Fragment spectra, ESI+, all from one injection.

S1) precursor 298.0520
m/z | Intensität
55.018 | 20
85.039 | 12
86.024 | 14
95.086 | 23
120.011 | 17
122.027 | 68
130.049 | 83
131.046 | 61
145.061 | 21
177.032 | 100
Likely Cystinylglycine, NC(CSSCC(N)C(=O)NCC(=O)O)C(=O)O or a close isomer (C8H15N3O5S2, [M+H]+). Confidence 0.80. Observed at 61.0 min.
Possible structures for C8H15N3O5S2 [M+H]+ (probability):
Cystinylglycine, NC(CSSCC(N)C(=O)NCC(=O)O)C(=O)O, p=80%
NCC(=O)NC(CSSCC(N)C(=O)O)C(=O)O, p=4%
something else, p=16%
Fragment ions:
177.032 = C5H9N2O3S+
145.061 = C5H9N2O3+
131.046 = C4H7N2O3+
130.049 = C5H8NO3+
122.027 = C3H8NO2S+
120.011 = C3H6NO2S+
95.086 = C7H11+
86.024 = C3H4NO2+
85.039 = C3H5N2O+
55.018 = C3H3O+

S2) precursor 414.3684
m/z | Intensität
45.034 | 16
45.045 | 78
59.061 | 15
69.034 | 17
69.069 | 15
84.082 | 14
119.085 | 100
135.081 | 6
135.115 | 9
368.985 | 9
Tentative formulas, best first: C23H48N3O3+ 0.69. If right, neutral C23H47N3O3, [M+H]+. Under C23H48N3O3+: fragments: 135.081 C9H11O+, 119.085 C9H11+, 84.082 C5H10N+, 69.069 C5H9+, 69.034 C4H5O+, 59.061 C2H7N2+, 45.034 C2H5O+. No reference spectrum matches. Observed at 60.7 min.

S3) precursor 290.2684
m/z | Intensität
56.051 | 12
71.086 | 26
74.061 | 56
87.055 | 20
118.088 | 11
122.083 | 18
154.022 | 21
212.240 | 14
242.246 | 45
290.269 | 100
Ion C16H36NO3+, likely [M+H]+ of C16H35NO3; structure open. Confidence 0.83. Observed at 61.1 min.
Fragment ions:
290.269 = precursor
242.246 = C15H32NO+
74.061 = C3H8NO+
71.086 = C5H11+
56.051 = C3H6N+

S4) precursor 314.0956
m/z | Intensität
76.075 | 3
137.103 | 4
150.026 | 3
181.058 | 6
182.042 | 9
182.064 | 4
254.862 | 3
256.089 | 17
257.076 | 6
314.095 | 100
Tentatively NC(=O)CN(CCN(CC(=O)O)CC(=O)O)CC(=O)O (C10H17N3O7, [M+Na]+). Class: Carboxylic acids and derivatives. Confidence 0.66. Observed at 60.9 min.
Possible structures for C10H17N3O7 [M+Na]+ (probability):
NC(=O)CN(CCN(CC(=O)O)CC(=O)O)CC(=O)O, p=66%
O=C(O)CNC(=O)CNCCN(CC(=O)O)CC(=O)O (in silico), p=3%
something else, p=31%
Fragment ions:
314.095 = precursor
256.089 = C8H15N3NaO5+
182.042 = C6H9NNaO4+
181.058 = C6H10N2NaO3+
76.075 = C3H10NO+

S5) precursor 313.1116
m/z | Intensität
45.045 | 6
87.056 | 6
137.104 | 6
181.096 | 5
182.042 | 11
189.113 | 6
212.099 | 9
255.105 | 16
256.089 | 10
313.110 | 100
Fragments with one fitting formula: 87.056 C3H7N2O+. No formula scored well. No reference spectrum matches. Observed at 61.1 min.

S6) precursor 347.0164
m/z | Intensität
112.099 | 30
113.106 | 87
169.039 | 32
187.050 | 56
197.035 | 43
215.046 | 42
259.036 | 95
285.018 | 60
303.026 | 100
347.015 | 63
Losses from the precursor: CO2 to 303.026. Fragments with one fitting formula: 113.106 C6H13N2+. No formula scored well. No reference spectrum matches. Observed at 60.9 min.

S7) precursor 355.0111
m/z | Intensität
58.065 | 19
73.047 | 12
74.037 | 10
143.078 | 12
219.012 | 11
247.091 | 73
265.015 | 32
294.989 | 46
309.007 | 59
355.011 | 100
Losses from the precursor: CH2O2 to 309.007, C2H4O2 to 294.989. Fragments with one fitting formula: 58.065 C3H8N+. Tentative formulas, best first: C14H16BrN2O2S+ 0.45. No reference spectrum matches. Observed at 61.0 min.

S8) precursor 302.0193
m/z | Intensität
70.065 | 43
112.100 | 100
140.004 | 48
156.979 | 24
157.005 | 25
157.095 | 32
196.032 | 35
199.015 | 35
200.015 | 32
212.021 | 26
Fragments with one fitting formula: 70.065 C4H8N+. Possible markers: 70.065 (proline immonium). No formula scored well. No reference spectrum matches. Observed at 61.0 min.

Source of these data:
Organism or sample type: Homo sapiens
MS platform: 6545 Q-TOF LC/MS
Run details: dose: 10 uL injection
Title: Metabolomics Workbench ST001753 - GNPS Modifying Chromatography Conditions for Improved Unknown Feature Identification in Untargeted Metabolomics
